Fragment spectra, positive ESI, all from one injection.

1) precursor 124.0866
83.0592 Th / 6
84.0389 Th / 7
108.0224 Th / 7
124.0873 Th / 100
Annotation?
Tentative composition C6H10N3+. Eluted at 8.4 min.

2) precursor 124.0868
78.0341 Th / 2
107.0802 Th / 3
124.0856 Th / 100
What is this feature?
Tentative composition C6H10N3+. A better scan would help confirm this. Eluted at 9.1 min.

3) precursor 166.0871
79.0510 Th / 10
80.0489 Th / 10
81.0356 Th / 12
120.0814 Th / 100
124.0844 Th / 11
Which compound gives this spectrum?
Losses from the precursor: CH2O2 to 120.0814. Small ions: 80.0489 C5H6N+. No confident formula. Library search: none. Eluted at 8.4 min.

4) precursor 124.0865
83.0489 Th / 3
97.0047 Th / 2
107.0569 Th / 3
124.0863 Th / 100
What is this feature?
Likely formula C6H9N3 ([M+H]+, ion C6H10N3+). Eluted at 8.3 min.

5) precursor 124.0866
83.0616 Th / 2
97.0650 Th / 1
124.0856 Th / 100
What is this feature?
The ion is C6H10N3+. A better scan would help confirm this. Eluted at 8.6 min.

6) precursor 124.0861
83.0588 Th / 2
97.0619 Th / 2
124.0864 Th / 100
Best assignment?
Tentative composition C6H10N3+. A better scan would help confirm this. Eluted at 9.0 min.

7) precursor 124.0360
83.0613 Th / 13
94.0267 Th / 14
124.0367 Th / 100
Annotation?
Tentative composition C4H7NNaO2+. A better scan would help confirm this. Eluted at 8.1 min.
Annotated peaks: 94.0267 C3H5NNaO+ (CH2O lost); 124.0367 C4H7NNaO2+ precursor

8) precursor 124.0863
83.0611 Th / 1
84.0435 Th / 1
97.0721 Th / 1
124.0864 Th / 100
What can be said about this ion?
Tentative composition C6H10N3+. Eluted at 8.7 min.

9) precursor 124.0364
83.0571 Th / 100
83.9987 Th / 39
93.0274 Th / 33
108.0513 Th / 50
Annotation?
Tentative composition C4H7NNaO2+. A better scan would help confirm this. Eluted at 7.9 min.

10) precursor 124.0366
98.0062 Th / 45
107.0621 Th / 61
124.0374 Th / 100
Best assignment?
Tentative composition C4H7NNaO2+. A better scan would help confirm this. Eluted at 7.9 min.

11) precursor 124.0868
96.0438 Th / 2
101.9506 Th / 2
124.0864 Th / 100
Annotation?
Tentative composition C6H10N3+. A better scan would help confirm this. Eluted at 8.5 min.

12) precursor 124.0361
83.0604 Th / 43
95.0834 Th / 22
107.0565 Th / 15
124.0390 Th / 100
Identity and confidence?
Tentative composition C4H7NNaO2+. A better scan would help confirm this. Eluted at 8.1 min.

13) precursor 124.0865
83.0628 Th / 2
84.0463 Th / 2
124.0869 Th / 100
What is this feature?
The ion is C6H10N3+. A better scan would help confirm this. Eluted at 9.3 min.

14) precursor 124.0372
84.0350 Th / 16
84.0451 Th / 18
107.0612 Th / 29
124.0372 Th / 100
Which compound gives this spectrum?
Tentative composition C4H7NNaO2+. A better scan would help confirm this. Eluted at 8.1 min.

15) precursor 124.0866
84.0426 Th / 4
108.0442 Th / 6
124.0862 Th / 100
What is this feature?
The ion is C6H10N3+. A better scan would help confirm this. Eluted at 8.4 min.

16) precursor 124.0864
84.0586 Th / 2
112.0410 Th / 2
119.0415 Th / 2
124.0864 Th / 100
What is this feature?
The ion is C6H10N3+. A better scan would help confirm this. Eluted at 8.4 min.

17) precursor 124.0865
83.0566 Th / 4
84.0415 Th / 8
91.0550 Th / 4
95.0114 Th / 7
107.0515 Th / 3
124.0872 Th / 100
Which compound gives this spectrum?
The ion is C6H10N3+. A better scan would help confirm this. Eluted at 8.4 min.

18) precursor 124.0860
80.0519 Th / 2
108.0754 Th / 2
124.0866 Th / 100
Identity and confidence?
The ion is C6H10N3+. A better scan would help confirm this. Eluted at 8.6 min.

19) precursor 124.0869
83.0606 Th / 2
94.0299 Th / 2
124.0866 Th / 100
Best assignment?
Tentative composition C6H10N3+. A better scan would help confirm this. Eluted at 8.7 min.

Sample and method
Organism or sample type: Homo sapiens
Mass spectrometer: maXis
Sample: clinical group: liver cirrhosis; material: feces; extract: methanol-water (1:1); method: reverse phase C18, ESI positive, maXis II
Project: twin study
